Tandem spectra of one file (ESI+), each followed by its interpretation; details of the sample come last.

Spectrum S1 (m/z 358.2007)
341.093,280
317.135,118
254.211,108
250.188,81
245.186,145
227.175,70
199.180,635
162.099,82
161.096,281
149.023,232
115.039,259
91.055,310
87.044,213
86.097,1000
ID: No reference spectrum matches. Formula: undetermined. Low-mass fragments fit 161.096 C11H13O+, 115.039 C5H7O3+, 91.055 C7H7+, 87.044 C4H7O2+. Often a marker: 91.055 (benzyl or tropylium); isomers are possible. Retention time: 1900 s.

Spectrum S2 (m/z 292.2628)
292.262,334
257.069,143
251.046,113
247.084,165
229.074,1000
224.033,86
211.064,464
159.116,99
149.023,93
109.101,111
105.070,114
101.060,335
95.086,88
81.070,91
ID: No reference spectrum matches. Formula: undetermined. Low-mass fragments fit 109.101 C8H13+, 105.070 C8H9+, 95.086 C7H11+. Retention time: 1994 s.

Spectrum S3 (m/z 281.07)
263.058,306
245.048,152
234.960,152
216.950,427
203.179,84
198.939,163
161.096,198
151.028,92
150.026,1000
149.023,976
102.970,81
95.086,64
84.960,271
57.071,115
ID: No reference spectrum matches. Formula: undetermined. Low-mass fragments fit 161.096 C11H13O+, 95.086 C7H11+. Retention time: 1919 s.

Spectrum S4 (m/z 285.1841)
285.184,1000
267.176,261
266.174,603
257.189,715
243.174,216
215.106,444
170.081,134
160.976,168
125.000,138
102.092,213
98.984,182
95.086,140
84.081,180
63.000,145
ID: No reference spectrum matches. Formula: undetermined. Low-mass fragments fit 95.086 C7H11+. Retention time: 1942 s.

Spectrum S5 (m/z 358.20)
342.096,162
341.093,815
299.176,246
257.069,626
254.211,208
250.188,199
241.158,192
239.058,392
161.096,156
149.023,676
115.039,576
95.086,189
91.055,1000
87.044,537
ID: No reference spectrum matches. Formula: undetermined. Low-mass fragments fit 161.096 C11H13O+, 115.039 C5H7O3+, 95.086 C7H11+, 91.055 C7H7+, 87.044 C4H7O2+. Often a marker: 91.055 (benzyl or tropylium); isomers are possible. Retention time: 1993 s.

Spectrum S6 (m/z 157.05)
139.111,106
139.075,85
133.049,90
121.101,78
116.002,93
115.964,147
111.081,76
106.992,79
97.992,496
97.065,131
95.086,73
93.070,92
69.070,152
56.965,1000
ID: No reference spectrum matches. Formula: undetermined. Low-mass fragments fit 97.065 C6H9O+. Retention time: 1910 s.

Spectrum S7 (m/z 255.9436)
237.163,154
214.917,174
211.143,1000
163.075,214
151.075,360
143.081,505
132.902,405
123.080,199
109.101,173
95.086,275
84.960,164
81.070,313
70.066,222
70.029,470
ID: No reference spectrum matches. Formula: undetermined. Retention time: 1960 s.

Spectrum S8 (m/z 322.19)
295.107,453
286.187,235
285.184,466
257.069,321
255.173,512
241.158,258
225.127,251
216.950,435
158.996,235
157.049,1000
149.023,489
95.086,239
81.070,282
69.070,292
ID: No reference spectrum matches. Formula: undetermined. Low-mass fragments fit 95.086 C7H11+, 81.070 C6H9+. Retention time: 1953 s.

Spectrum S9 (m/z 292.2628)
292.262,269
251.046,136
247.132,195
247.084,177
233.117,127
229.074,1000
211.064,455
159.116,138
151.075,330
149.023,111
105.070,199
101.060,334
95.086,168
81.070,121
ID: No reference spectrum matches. Formula: undetermined. Low-mass fragments fit 105.070 C8H9+, 95.086 C7H11+, 81.070 C6H9+. Retention time: 1959 s.

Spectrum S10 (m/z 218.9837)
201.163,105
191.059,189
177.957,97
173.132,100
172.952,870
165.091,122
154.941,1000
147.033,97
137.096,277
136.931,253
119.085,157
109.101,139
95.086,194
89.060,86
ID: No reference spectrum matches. Formula: undetermined. Retention time: 1967 s.

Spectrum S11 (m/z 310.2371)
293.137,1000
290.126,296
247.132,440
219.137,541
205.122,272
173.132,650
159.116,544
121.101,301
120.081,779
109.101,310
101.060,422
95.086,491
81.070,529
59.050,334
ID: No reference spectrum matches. Formula: undetermined. Low-mass fragments fit 120.081 C8H10N+, 109.101 C8H13+, 101.060 C5H9O2+, 95.086 C7H11+, 81.070 C6H9+. Often a marker: 120.081 (phenylalanine immonium); isomers are possible. Retention time: 1958 s.

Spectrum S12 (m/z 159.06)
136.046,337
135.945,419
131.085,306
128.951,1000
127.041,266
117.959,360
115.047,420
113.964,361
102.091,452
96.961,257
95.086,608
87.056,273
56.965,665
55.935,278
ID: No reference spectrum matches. Formula: undetermined. Retention time: 1889 s.

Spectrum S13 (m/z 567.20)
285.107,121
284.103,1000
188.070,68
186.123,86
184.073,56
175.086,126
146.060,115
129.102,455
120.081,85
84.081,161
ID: The ion at 284.103 would be the monomer if this is a proton-bound dimer. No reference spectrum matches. Formula: undetermined. Low-mass fragments fit 129.102 C6H13N2O+, 120.081 C8H10N+, 84.081 C5H10N+. Often a marker: 84.081 (lysine or pipecolate immonium); isomers are possible. Retention time: 1965 s.

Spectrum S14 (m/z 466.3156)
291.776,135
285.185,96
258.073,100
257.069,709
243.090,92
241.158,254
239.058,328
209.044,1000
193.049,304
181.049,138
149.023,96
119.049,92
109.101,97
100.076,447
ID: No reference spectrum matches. Formula: undetermined. Low-mass fragments fit 109.101 C8H13+, 100.076 C5H10NO+. Retention time: 1994 s.

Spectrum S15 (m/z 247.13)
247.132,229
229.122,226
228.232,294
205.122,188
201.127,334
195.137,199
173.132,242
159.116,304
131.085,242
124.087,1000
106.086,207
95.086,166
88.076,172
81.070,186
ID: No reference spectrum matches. Formula: undetermined. Low-mass fragments fit 124.087 C6H10N3+, 106.086 C4H12NO2+, 95.086 C7H11+, 88.076 C4H10NO+. Retention time: 1988 s.

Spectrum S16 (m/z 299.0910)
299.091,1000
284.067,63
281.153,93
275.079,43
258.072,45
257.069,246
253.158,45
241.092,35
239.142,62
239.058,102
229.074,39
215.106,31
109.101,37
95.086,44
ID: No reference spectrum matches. Formula: undetermined. Low-mass fragments fit 109.101 C8H13+, 95.086 C7H11+. Retention time: 1979 s.

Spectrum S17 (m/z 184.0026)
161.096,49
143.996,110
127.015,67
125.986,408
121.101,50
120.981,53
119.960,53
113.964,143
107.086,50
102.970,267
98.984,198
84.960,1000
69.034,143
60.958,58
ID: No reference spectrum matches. Formula: undetermined. Retention time: 1906 s.

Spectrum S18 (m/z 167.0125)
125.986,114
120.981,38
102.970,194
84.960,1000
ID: Reads as calcium adduct ion (CaC5H7N2O2+). (p = 0.89). Retention time: 1949 s.

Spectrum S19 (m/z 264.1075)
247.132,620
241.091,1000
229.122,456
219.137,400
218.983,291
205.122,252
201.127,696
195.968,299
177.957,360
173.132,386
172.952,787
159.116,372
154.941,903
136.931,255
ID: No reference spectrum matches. Formula: undetermined. Retention time: 1970 s.

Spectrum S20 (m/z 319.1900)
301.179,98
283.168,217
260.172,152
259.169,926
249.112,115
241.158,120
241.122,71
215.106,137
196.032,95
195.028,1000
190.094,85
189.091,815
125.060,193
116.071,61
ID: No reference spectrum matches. Formula: undetermined. Low-mass fragments fit 125.060 C7H9O2+, 116.071 C5H10NO2+. Retention time: 1939 s.

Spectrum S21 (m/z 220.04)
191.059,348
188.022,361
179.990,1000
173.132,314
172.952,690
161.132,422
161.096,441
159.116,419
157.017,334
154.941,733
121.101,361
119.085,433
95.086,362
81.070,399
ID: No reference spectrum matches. Formula: undetermined. Retention time: 1964 s.

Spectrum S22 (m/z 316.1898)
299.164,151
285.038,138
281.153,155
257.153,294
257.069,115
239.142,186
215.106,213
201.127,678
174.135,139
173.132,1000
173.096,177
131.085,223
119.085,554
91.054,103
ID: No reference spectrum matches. Formula: undetermined. Low-mass fragments fit 173.132 C13H17+, 131.085 C10H11+, 119.085 C9H11+, 91.054 C7H7+. Retention time: 1994 s.

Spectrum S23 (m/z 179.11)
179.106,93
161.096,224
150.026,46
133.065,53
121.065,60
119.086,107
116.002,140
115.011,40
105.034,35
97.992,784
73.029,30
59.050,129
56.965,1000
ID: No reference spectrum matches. Formula: undetermined. Retention time: 1944 s.

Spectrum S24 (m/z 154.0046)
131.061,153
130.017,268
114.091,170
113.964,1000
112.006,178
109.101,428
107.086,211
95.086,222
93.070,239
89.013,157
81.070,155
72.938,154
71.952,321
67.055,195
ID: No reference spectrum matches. Formula: undetermined. Retention time: 1890 s.

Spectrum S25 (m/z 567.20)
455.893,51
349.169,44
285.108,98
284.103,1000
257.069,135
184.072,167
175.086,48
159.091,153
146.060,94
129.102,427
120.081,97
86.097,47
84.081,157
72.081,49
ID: The ion at 284.103 would be the monomer if this is a proton-bound dimer. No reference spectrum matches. Formula: undetermined. Low-mass fragments fit 159.091 C10H11N2+, 129.102 C6H13N2O+, 120.081 C8H10N+. Often a marker: 159.091 (tryptophan immonium); isomers are possible. Retention time: 1995 s.

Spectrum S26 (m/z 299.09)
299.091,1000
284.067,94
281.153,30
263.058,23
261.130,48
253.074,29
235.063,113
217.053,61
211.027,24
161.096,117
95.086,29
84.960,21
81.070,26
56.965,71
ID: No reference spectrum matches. Formula: undetermined. Low-mass fragments fit 161.096 C11H13O+, 95.086 C7H11+. Retention time: 1913 s.

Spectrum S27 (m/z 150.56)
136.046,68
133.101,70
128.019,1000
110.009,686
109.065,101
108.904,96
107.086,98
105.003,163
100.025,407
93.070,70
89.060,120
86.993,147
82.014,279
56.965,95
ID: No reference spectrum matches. Formula: undetermined. Retention time: 1901 s.

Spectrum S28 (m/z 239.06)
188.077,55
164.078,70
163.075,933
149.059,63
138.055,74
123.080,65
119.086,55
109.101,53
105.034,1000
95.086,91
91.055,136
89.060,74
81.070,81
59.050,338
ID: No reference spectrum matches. Formula: undetermined. Low-mass fragments fit 138.055 C7H8NO2+, 123.080 C8H11O+, 119.086 C9H11+, 95.086 C7H11+, 91.055 C7H7+, 89.060 C4H9O2+. Retention time: 1987 s.

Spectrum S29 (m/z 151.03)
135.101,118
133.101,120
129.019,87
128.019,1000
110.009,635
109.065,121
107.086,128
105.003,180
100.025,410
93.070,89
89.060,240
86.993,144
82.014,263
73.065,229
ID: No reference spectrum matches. Formula: undetermined. Retention time: 1985 s.

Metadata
Organism or sample type: Aspergillus wentii
Instrument: Q Exactive
Title: FAC-MS A terreus
